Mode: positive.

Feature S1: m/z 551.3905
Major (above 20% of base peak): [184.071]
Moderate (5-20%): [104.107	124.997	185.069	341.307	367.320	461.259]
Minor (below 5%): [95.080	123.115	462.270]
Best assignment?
A weak lead: LPC 20:1, C28H56NO7P, [M+H]+. The selected precursor is its M+1 isotope peak. tR 7.4 min.

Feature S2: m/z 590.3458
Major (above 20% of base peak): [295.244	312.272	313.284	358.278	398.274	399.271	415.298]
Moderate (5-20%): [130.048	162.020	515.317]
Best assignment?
C28H52N3O8S+; most likely C28H51N3O8S as [M+H]+. No structure assigned. A better scan would help confirm this. tR 7.0 min.
Peak formulas, by exact mass: 130.048: C5H8NO3+; 295.244: C19H35S+; 398.274: C18H40NO8+; 399.271: C22H39O6+; 415.298: C22H43N2O3S+; 515.317: C25H45N3O8+•

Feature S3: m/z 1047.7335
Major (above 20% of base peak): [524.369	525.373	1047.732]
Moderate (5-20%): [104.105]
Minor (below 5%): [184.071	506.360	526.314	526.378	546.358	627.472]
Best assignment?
The ion is C52H109N2O14P2+. Some main peaks are unassigned, so the spectrum may be mixed. tR 7.4 min.

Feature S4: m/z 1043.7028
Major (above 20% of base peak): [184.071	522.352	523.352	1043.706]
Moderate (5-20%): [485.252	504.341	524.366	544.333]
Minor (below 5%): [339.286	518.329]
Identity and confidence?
The ion is C52H105N2O14P2+. Some main peaks are unassigned, so the spectrum may be mixed. tR 6.8 min.

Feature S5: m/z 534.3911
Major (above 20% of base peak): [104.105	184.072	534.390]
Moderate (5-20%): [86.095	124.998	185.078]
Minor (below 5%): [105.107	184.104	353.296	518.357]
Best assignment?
C28H57NO6P+; most likely C28H56NO6P as [M+H]+. No structure assigned. A better scan would help confirm this. tR 7.2 min.
Peak formulas, by exact mass: 86.095: C5H12N+; 534.390: C28H57NO6P+ (precursor)

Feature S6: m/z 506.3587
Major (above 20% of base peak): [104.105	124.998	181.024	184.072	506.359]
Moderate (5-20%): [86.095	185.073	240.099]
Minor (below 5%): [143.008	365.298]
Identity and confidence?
A weak lead: LPC O-18:2, C26H52NO6P, [M+H]+. tR 7.1 min.
Peak formulas, by exact mass: 124.998: C2H6O4P+; 181.024: C5H10O5P+; 240.099: C8H19NO5P+; 506.359: C26H53NO6P+ (precursor)

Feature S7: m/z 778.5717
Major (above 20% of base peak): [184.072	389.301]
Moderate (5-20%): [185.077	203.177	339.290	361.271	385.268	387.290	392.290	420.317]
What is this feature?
C45H81NO7P+; most likely C45H80NO7P as [M+H]+. No structure assigned. Class: Glycerophospholipids. tR 7.3 min.
Peak formulas, by exact mass: 203.177: C15H23+; 339.290: C24H37N+•; 361.271: C23H37O3+; 385.268: C18H42O6P+; 389.301: C25H41O3+

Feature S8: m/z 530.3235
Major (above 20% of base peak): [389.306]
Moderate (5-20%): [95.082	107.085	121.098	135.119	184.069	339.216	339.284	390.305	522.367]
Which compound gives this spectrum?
The ion is C27H49NO7P+. tR 6.9 min.

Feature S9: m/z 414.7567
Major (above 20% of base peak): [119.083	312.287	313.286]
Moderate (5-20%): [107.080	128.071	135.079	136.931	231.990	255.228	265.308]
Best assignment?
Low-mass fragments fit 107.080 C3H11N2O2+. No formula scored well. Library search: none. tR 7.2 min.

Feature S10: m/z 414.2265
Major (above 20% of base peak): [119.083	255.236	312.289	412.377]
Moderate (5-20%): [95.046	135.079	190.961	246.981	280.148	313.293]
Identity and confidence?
The ion is C24H32NO5+. A better scan would help confirm this. Some main peaks are unassigned, so the spectrum may be mixed. tR 7.2 min.

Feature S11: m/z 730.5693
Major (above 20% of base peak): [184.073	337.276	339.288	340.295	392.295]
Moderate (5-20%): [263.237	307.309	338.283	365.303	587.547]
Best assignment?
Best ion formula, uncertain: C41H81NO7P+. Class: Glycerophospholipids. tR 7.0 min.
Peak formulas, by exact mass: 337.276: C24H35N+•; 338.283: C24H36N+; 339.288: C21H39O3+; 365.303: C23H41O3+; 587.547: C36H76O3P+

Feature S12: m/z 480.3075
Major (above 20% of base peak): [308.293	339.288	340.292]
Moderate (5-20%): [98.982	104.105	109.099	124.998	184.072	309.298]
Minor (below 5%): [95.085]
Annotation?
The ion is C23H47NO7P+. Class: Glycerophospholipids. A better scan would help confirm this. tR 6.8 min.
Peak formulas, by exact mass: 95.085: C7H11+; 104.105: C5H14NO+; 109.099: C8H13+; 124.998: C2H6O4P+; 308.293: C20H38NO+; 339.288: C21H39O3+

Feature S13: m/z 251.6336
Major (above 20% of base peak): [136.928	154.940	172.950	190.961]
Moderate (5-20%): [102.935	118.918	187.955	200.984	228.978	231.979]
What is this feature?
Likely inorganic or metal-containing ion. tR 7.1 min.

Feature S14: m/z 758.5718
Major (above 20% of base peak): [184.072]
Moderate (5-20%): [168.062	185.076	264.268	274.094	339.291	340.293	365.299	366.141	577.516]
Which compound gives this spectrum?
Probably PC 34:2, C42H80NO8P, as [M+H]+. A better scan would help confirm this. tR 7.1 min.
Peak formulas, by exact mass: 264.268: C18H34N+; 274.094: C12H19O5P+•; 577.516: C37H69O4+

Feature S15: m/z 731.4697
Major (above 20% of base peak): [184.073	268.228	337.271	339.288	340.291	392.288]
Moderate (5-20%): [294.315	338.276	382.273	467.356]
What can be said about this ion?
No formula scored well. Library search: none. tR 7.3 min.

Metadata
Organism: Homo sapiens
Mass spectrometer: maXis
Preparation in this study: Sputum extracted with ethyl acetate then methanol, diluted in methanol with ampicillin internal standard; Bruker maXis Impact II LC-MS/MS, Kinetex C18 UPLC column, 14 min water-acetonitrile gradient.
Extract: ethyl acetate and methanol
Material: sputum
Clinical group: cystic fibrosis
Method: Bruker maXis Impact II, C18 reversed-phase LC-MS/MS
Study: Longitudinal CF Sputum Samples
